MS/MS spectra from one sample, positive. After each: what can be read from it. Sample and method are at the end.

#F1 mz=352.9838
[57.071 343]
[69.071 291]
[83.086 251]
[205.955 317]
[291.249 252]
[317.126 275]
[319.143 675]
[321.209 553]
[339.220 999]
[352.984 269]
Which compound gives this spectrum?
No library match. No confident formula. Small ions: 83.086 C6H11+, 69.071 C5H9+, 57.071 C4H9+. Eluted at 35.8 min.

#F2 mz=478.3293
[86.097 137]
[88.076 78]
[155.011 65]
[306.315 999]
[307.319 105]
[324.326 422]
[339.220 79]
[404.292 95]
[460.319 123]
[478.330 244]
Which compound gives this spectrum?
Tentatively the lipid LPE O-19:2 (C24H48NO6P, [M+H]+). Eluted at 35.9 min.
Peaks: m/z 478.330 C24H49NO6P+ precursor | m/z 460.319 C24H47NO5P+ loss of H2O | m/z 404.292 C21H43NO4P+ loss of C3H6O2 | m/z 324.326 C21H42NO+ | m/z 306.315 C21H40N+ | m/z 155.011 C3H8O5P+ | m/z 88.076 C4H10NO+ | m/z 86.097 C5H12N+

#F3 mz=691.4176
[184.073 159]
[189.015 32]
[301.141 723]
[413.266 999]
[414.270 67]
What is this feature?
C40H60NaO8+; most likely C40H60O8 as [M+Na]+. No structure assigned. Eluted at 35.9 min.
Peaks: m/z 413.266 C24H38NaO4+ | m/z 301.141 C16H22NaO4+ | m/z 184.073 C9H12O4+•

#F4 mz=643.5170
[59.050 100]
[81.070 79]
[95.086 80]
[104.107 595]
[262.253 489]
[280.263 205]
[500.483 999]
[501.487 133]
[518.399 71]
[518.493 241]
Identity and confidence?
Tentatively CCCCCCCCCC=CCCC=CC(O)C(COP(=O)(O)CCN)NC(=O)CCCCCCCCCCCCCCC or a related isomer (C36H71N2O5P, [M+H]+). Class: Sphingolipids. Eluted at 35.9 min.
Peaks: m/z 518.493 C34H64NO2+ | m/z 518.399 C28H57NO5P+ | m/z 500.483 C34H62NO+ | m/z 280.263 C18H34NO+ | m/z 262.253 C18H32N+ | m/z 104.107 C5H14NO+ | m/z 95.086 C7H11+ | m/z 81.070 C6H9+ | m/z 59.050 C3H7O+
Chance of each structure for C36H71N2O5P [M+H]+: CCCCCCCCCC=CCCC=CC(O)C(COP(=O)(O)CCN)NC(=O)CCCCCCCCCCCCCCC (0.36) | something else (0.64)

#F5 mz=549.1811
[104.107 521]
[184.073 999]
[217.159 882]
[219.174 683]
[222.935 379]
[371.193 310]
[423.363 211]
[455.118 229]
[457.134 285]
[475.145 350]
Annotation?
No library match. No confident formula. Small ions: 104.107 C5H14NO+. Possible markers: 104.107 (choline). Eluted at 35.9 min.

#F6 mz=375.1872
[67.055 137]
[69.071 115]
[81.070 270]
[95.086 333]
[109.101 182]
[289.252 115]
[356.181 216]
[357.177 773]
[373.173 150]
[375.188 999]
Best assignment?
Best ion formula, uncertain: C15H27N4O7+. The call may need more than this one scan. Eluted at 35.9 min.
Peaks: m/z 375.188 C15H27N4O7+ precursor | m/z 357.177 C15H25N4O6+ loss of H2O | m/z 109.101 C8H13+ | m/z 95.086 C7H11+ | m/z 81.070 C6H9+ | m/z 69.071 C5H9+ | m/z 67.055 C5H7+

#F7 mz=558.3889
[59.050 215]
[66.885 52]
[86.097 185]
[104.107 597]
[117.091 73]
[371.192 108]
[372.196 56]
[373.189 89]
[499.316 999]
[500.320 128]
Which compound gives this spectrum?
C28H58NNaO6P+; most likely C28H58NO6P as [M+Na]+. No structure assigned. Class: Glycerophospholipids. Eluted at 35.9 min.
Peaks: m/z 499.316 C25H49NaO6P+ loss of C3H9N | m/z 117.091 C6H13O2+ | m/z 104.107 C5H14NO+ | m/z 86.097 C5H12N+ | m/z 59.050 C3H7O+
Chance of each structure for C28H58NO6P [M+Na]+: CCCCCCCCCCCCCCCCCCOCC(CP(=O)([O-])OCC[N+](C)(C)C)OC(C)=O (0.18) | 1-octadecyl-2-(1E-ethenyl)-glycero-3-phosphocholine, C=COC(COCCCCCCCCCCCCCCCCCC)COP(=O)([O-])OCC[N+](C)(C)C (0.13) | CCCCCCC=CCCCCCCCCCCCOCC(COP(=O)([O-])OCC[N+](C)(C)C)OC (0.05) | something else (0.64)

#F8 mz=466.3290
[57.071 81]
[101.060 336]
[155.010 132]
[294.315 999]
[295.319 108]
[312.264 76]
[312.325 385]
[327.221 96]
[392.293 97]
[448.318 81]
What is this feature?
C23H49NO6P+; most likely C23H48NO6P as [M+H]+. No structure assigned. Class: Glycerophospholipids. Eluted at 35.9 min.
Peaks: m/z 448.318 C23H47NO5P+ loss of H2O | m/z 392.293 C20H43NO4P+ loss of C3H6O2 | m/z 294.315 C20H40N+ | m/z 155.010 C3H8O5P+ | m/z 101.060 C5H9O2+ | m/z 57.071 C4H9+

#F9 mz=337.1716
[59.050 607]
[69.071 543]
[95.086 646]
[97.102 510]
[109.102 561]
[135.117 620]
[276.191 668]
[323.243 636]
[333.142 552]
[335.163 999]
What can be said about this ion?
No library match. No confident formula. Small ions: 135.117 C10H15+, 109.102 C8H13+, 97.102 C7H13+, 95.086 C7H11+, 69.071 C5H9+. Eluted at 35.9 min.

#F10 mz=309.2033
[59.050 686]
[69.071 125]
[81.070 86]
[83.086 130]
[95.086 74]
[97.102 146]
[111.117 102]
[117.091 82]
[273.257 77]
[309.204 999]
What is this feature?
Best ion formula, uncertain: C16H30NaO4+. Eluted at 35.9 min.
Peaks: m/z 309.204 C16H30NaO4+ precursor | m/z 117.091 C6H13O2+ | m/z 111.117 C8H15+ | m/z 97.102 C7H13+ | m/z 95.086 C7H11+ | m/z 83.086 C6H11+ | m/z 81.070 C6H9+ | m/z 69.071 C5H9+ | m/z 59.050 C3H7O+
Chance of each structure for C16H30O4 [M+Na]+: 3-butanoyloxydodecanoic acid, CCCCCCCCCC(CC(=O)O)OC(=O)CCC (0.20) | something else (0.80)

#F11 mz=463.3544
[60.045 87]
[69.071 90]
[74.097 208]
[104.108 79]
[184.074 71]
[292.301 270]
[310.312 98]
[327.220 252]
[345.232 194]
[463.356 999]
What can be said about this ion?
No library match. Formula candidates: C27H47N2O4+ (score 0.10, explains 78%). Small ions: 104.108 C5H14NO+, 74.097 C4H12N+, 69.071 C5H9+, 60.045 C2H6NO+. Possible markers: 104.108 (choline). Eluted at 35.9 min.

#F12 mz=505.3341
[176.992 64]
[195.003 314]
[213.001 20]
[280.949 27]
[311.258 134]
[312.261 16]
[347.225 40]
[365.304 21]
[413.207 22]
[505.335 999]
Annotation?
The ion is C24H50NaO9+. Another ion of the same compound would help confirm this. Eluted at 35.9 min.

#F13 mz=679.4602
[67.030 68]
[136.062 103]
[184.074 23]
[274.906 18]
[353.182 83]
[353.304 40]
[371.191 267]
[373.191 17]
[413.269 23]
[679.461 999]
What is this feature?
[M+Na]+ of C33H68O12; best candidate, uncertain: PPG (11), CC(O)COC(C)COC(C)COC(C)COC(C)COC(C)COC(C)COC(C)COC(C)COC(C)COC(C)CO. Another ion of the same compound would help confirm this. Eluted at 35.9 min.
Peaks: m/z 679.461 C33H68NaO12+ precursor | m/z 371.191 C15H31O10+ | m/z 353.304 C20H42NaO3+ | m/z 353.182 C15H29O9+

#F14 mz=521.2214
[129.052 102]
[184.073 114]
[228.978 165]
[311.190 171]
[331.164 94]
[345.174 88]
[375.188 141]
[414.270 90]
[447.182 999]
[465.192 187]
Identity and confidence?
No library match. No confident formula. Eluted at 35.9 min.

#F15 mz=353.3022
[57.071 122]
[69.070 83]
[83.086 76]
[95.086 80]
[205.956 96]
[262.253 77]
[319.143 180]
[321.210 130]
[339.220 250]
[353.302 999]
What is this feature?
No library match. No confident formula. Small ions: 95.086 C7H11+, 83.086 C6H11+, 69.070 C5H9+, 57.071 C4H9+. Eluted at 35.9 min.

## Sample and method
Source: Bathymodiolus azoricus
Mass spectrometer: Q Exactive
Preparation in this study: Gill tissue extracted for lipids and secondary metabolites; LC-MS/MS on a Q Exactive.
Material: gill tissue
Data set: Bathymodiolus comp
